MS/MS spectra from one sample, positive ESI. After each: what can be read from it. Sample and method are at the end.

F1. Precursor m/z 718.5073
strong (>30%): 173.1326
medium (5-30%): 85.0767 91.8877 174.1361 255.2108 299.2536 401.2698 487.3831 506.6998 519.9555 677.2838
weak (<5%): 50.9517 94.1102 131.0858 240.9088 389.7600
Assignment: Unknown. Retention time: 7.7 min.

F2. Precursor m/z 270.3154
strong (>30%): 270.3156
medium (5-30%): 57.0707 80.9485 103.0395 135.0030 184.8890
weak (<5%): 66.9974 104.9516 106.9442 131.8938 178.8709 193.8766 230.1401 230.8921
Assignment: Best ion formula, uncertain: C18H40N+. Retention time: 6.9 min.

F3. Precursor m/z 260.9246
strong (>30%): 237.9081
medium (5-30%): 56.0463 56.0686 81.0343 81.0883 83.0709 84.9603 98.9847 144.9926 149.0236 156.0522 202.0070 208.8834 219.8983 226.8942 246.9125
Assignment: Likely inorganic or metal-containing ion. Retention time: 9.4 min.

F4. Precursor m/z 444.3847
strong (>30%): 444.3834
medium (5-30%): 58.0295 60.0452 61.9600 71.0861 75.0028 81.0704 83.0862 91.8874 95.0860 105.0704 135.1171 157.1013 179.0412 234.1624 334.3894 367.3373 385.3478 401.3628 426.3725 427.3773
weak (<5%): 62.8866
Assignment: No annotation. Retention time: 7.7 min.

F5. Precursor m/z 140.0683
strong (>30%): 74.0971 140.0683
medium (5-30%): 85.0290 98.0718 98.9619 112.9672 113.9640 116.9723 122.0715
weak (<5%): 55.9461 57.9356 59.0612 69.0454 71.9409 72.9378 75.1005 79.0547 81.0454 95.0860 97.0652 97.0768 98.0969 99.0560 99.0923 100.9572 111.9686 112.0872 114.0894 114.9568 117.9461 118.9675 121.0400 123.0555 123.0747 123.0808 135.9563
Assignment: Not annotated. Retention time: 6.9 min.

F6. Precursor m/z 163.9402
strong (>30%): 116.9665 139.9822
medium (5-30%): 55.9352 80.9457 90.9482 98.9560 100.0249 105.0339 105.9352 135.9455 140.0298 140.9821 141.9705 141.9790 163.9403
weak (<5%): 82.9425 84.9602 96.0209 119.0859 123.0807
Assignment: Likely inorganic or metal-containing ion. Retention time: 2.3 min.

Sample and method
Acquired on: Q Exactive
Study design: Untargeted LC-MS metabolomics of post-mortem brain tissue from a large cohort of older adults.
Run type: blank
Study: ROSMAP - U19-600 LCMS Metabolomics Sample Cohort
